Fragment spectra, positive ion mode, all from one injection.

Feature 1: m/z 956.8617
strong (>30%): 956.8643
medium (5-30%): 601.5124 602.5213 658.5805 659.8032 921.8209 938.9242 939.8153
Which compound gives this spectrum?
Tentative composition C61H112NO6+. What was isolated is the M+2 isotope of that ion. Retention 490 s.

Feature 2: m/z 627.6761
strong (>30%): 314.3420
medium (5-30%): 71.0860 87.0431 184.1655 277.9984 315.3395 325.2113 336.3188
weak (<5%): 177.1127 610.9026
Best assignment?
The ion at 314.3420 would be the monomer if this is a proton-bound dimer. Fragments with one fitting formula: 87.0431 C4H7O2+, 71.0860 C5H11+. No confident formula. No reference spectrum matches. Retention 263 s.

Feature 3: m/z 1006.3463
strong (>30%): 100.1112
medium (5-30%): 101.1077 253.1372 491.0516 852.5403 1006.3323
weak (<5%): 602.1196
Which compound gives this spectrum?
Fragments with one fitting formula: 101.1077 C5H13N2+, 100.1112 C6H14N+. No confident formula. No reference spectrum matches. Retention 358 s.

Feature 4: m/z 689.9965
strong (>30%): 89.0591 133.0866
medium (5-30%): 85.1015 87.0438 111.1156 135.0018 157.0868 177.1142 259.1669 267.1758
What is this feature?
Fragments with one fitting formula: 157.0868 C8H13O3+, 133.0866 C6H13O3+, 89.0591 C4H9O2+, 87.0438 C4H7O2+, 85.1015 C6H13+. Often a marker: 133.0866 (polyethylene glycol unit), 89.0591 (polyethylene glycol unit); isomers are possible. No confident formula. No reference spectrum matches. Retention 236 s.

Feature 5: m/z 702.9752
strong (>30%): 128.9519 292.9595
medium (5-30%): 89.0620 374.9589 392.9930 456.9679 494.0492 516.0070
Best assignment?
Likely salt cluster ion: C12H20N2O19Na9+. (p = 0.76). Retention 832 s.

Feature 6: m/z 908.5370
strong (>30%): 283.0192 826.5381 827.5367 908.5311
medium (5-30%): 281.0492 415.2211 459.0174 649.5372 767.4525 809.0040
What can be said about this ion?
Tentative composition C47H81NaO13P+. What was isolated is the M+1 isotope of that ion. Retention 351 s.

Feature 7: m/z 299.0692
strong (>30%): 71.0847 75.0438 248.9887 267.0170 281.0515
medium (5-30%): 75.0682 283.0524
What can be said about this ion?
Fragments with one fitting formula: 75.0438 C3H7O2+, 71.0847 C5H11+. No confident formula. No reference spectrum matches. Retention 327 s.

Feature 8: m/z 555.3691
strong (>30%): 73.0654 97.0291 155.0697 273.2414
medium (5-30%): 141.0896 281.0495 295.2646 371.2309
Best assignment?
Fragments with one fitting formula: 97.0291 C5H5O2+, 73.0654 C4H9O+. No confident formula. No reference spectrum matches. Retention 588 s.

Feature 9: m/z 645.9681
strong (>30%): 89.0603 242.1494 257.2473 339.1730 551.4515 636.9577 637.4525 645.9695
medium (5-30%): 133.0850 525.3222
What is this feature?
Fragments with one fitting formula: 89.0603 C4H9O2+. Often a marker: 89.0603 (polyethylene glycol unit); isomers are possible. No confident formula. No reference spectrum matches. Retention 238 s.

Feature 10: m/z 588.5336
strong (>30%): 588.5322 [C36H71NNaO3+ precursor]
medium (5-30%): 147.0644 339.1555
weak (<5%): 283.2622 [C18H35O2+] 315.2811
What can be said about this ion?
Tentatively the lipid Cer 36:1;O2 (C36H71NO3, [M+Na]+). Another ion of the same compound would help confirm this. (p = 0.69). Retention 409 s.

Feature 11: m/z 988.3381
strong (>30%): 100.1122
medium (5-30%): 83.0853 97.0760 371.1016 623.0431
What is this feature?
Fragments with one fitting formula: 100.1122 C6H14N+, 97.0760 C5H9N2+, 83.0853 C6H11+. No confident formula. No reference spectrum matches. Retention 429 s.

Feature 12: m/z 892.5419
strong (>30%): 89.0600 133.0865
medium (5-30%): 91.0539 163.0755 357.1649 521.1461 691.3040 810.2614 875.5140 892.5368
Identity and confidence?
Fragments with one fitting formula: 133.0865 C6H13O3+, 91.0539 C7H7+, 89.0600 C4H9O2+. Often a marker: 133.0865 (polyethylene glycol unit), 89.0600 (polyethylene glycol unit); isomers are possible. No confident formula. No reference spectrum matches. Retention 182 s.

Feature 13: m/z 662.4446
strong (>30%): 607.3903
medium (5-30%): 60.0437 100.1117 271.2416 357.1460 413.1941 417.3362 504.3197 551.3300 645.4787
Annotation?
Fragments with one fitting formula: 100.1117 C6H14N+, 60.0437 C2H6NO+. No confident formula. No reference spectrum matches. Retention 635 s.

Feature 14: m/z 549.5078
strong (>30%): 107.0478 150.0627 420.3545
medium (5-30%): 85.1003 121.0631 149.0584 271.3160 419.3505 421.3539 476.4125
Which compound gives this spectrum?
Fragments with one fitting formula: 85.1003 C6H13+. No confident formula. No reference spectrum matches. Retention 723 s.

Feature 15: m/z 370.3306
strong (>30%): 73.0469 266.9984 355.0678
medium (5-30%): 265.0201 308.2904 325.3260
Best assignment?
Likely siloxane background ion. (p = 0.95). Retention 245 s.

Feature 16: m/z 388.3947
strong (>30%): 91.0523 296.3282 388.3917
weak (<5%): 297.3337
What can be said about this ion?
Tentative composition C27H50N+. This scan alone may not settle the call. Retention 418 s.

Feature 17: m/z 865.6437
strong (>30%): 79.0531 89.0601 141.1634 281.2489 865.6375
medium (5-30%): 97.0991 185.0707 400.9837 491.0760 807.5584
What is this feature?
Fragments with one fitting formula: 141.1634 C10H21+, 89.0601 C4H9O2+. Often a marker: 89.0601 (polyethylene glycol unit); isomers are possible. No confident formula. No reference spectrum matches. Retention 361 s.

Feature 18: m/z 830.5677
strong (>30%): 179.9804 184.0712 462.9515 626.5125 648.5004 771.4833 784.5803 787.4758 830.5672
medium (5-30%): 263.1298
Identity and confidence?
Losses from the precursor: C3H9N to 771.4833. No confident formula. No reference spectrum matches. Retention 392 s.

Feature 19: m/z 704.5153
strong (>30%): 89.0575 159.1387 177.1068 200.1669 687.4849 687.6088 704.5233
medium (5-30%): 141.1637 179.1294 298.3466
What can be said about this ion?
Losses from the precursor: NH3 to 687.4849. Fragments with one fitting formula: 159.1387 C9H19O2+, 141.1637 C10H21+. No confident formula. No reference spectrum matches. Retention 795 s.

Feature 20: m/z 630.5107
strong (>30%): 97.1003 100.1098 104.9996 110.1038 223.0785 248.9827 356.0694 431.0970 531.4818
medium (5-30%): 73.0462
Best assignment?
Fragments with one fitting formula: 97.1003 C7H13+. No confident formula. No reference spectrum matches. Retention 354 s.

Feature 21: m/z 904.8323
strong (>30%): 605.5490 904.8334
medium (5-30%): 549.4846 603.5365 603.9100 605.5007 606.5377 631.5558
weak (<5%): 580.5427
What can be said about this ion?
Tentative composition C57H108NO6+. What was isolated is the M+2 isotope of that ion. (p = 0.72). Retention 492 s.

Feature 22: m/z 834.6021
strong (>30%): 184.0734 [C5H15NO4P+] 834.6011 [C48H85NO8P+ precursor]
What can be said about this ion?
Tentative composition C48H85NO8P+. (p = 0.63). Retention 392 s.

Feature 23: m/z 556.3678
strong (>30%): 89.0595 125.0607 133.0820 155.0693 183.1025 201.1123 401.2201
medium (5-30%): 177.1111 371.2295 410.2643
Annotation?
Fragments with one fitting formula: 89.0595 C4H9O2+. Often a marker: 89.0595 (polyethylene glycol unit); isomers are possible. No confident formula. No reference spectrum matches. Retention 654 s.

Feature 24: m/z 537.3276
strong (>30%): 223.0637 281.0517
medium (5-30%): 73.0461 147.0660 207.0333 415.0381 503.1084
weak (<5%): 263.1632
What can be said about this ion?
Likely siloxane background ion. (p = 0.95). Retention 302 s.

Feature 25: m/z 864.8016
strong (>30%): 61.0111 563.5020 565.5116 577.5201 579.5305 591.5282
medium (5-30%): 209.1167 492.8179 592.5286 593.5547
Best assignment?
Tentative composition C54H104NO6+. What was isolated is the M+2 isotope of that ion. Retention 486 s.

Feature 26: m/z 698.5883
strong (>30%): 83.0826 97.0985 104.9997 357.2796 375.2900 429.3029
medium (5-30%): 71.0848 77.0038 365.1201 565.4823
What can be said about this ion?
Fragments with one fitting formula: 71.0848 C5H11+. No confident formula. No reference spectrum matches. Retention 600 s.

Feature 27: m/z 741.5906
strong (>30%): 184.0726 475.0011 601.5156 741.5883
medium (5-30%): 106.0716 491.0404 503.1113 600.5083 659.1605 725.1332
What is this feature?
Tentative composition C42H82N2O6P+. This scan alone may not settle the call. Retention 382 s.

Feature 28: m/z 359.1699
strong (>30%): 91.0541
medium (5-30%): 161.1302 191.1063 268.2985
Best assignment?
Fragments with one fitting formula: 91.0541 C7H7+. Often a marker: 91.0541 (benzyl or tropylium); isomers are possible. Ranked ion formulas (unconfirmed): C15H28NaO8+ (71% of fragment height). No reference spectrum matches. Retention 285 s.

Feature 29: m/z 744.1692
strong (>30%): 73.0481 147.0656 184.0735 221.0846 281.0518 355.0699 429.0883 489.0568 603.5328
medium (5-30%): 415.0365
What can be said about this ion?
No confident formula. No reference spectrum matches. Retention 394 s.

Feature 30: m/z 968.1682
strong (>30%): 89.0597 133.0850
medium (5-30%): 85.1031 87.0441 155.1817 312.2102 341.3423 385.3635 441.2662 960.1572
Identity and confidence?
Fragments with one fitting formula: 89.0597 C4H9O2+, 87.0441 C4H7O2+. Often a marker: 89.0597 (polyethylene glycol unit); isomers are possible. No confident formula. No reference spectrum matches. Retention 254 s.

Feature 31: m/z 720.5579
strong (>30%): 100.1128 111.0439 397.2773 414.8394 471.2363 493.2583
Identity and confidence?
Tentative composition C39H79NO8P+. Retention 537 s.

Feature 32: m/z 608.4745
strong (>30%): 309.2794 [C20H37O2+] 591.4464 [C32H63O9+] 608.4766 [C32H66NO9+ precursor]
medium (5-30%): 111.1174 [C8H15+] 177.1121 222.1390 [C17H18+•] 266.1646 [C19H22O+•] 441.3559 527.2955 549.2107
What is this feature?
C32H66NO9+; most likely C32H62O9 as [M+NH4]+. No structure assigned. Likely class: Fatty Acyls. This scan alone may not settle the call. (p = 0.93). Retention 257 s.
Possible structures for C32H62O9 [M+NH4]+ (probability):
CCCCCCCCC=CCCCCCCCC(=O)OCCOCCOCCOCCOCCOCCOCCO (in silico) (0.19)
something else (0.81)

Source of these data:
Instrument: 6560 Q-TOF LC/MS
Study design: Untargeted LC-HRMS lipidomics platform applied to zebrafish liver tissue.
Run type: pooled QC
Title: Lipidomics of zebrafish liver tissues
